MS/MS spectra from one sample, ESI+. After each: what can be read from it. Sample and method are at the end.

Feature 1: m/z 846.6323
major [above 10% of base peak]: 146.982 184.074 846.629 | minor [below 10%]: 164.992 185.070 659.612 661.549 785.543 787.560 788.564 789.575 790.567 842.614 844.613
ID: A weak lead: PC O-42:7, C50H88NO7P, [M+H]+. A better scan would help confirm this. Confidence 0.69. tR 8.9 min.
Assigned peaks: 846.629 precursor; 790.567 C46H81NO7P+ (C4H8 lost); 789.575 C47H82O7P+ (C3H7N lost); 788.564 C46H79NO7P+ (C4H10 lost); 787.560 C47H80O7P+ (C3H9N lost)

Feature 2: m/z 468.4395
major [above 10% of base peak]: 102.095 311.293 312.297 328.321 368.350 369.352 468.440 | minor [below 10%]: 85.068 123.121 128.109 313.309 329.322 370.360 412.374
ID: Tentatively CCCCCCCCCCCCCCCCCC(=O)OCCN1C(C)(C)CC(O)CC1(C)C or a related isomer (C29H57NO3, [M+H]+). Likely class: Fatty Acyls. Confidence 0.62. tR 9.0 min.
Chance of each structure for C29H57NO3 [M+H]+: 62% CCCCCCCCCCCCCCCCCC(=O)OCCN1C(C)(C)CC(O)CC1(C)C; 38% not listed
Assigned peaks: 468.440 precursor; 368.350 C23H46NO2+ (C6H12O lost); 328.321 C20H42NO2+ (C9H16O lost); 311.293 C20H39O2+ (C9H19NO lost)

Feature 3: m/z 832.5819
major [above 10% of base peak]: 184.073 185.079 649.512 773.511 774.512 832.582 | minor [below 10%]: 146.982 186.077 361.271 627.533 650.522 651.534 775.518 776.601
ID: Ion formula probably C46H84NNaO8P+. Likely class: Glycerophospholipids. Confidence 0.61. tR 9.0 min.
Assigned peaks: 832.582 precursor; 775.518 C43H77NaO8P+ (C3H7N lost); 773.511 C43H75NaO8P+ (C3H9N lost); 146.982 C2H5NaO4P+

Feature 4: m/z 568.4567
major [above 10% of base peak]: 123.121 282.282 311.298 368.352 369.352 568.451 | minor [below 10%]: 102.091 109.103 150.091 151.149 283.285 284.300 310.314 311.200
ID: Ion formula probably C33H62NO6+. A better scan would help confirm this. Confidence 0.79. tR 9.0 min.
Assigned peaks: 568.451 precursor; 368.352 C23H46NO2+; 311.200 C21H27O2+; 150.091 C9H12NO+; 102.091 C5H12NO+

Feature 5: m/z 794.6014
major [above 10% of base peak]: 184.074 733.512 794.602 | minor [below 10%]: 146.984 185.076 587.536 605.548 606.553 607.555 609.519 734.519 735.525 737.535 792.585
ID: A weak lead: PC O-38:5, C46H84NO7P, [M+H]+. A better scan would help confirm this. Confidence 0.53. tR 9.0 min.
Assigned peaks: 794.602 precursor; 606.553 C35H77NO4P+ (C11H8O3 lost); 605.548 C39H73O4+ (C7H12NO3P lost); 146.984 C4H4O4P+

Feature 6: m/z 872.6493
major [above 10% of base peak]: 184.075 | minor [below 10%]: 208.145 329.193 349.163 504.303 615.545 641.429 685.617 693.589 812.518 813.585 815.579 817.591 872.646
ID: A weak lead: PC O-44:8, C52H90NO7P, [M+H]+. A better scan would help confirm this. Confidence 0.67. tR 9.1 min.

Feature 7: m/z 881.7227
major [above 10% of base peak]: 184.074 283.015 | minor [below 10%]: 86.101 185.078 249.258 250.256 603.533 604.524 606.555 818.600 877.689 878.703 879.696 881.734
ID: A weak lead: PC O-44:4, C52H98NO7P, [M+H]+. The selected precursor is its M+1 isotope peak. Confidence 0.54. tR 9.1 min.

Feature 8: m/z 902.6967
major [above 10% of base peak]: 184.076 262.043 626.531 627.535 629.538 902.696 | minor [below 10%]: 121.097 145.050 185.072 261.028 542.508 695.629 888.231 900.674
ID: Likely formula C54H96NO7P ([M+H]+, ion C54H97NO7P+). Confidence 0.75. tR 9.2 min.
Assigned peaks: 902.696 precursor; 627.535 C41H71O4+; 145.050 C6H9O4+

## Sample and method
Species: Homo sapiens
Mass spectrometer: maXis
Preparation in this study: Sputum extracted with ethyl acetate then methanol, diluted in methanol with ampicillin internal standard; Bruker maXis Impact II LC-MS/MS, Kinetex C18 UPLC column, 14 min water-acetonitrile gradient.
Material: sputum
Clinical group: cystic fibrosis
Extract: ethyl acetate and methanol
Method: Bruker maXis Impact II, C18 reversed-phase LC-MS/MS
Study: Longitudinal CF Sputum Samples
MassIVE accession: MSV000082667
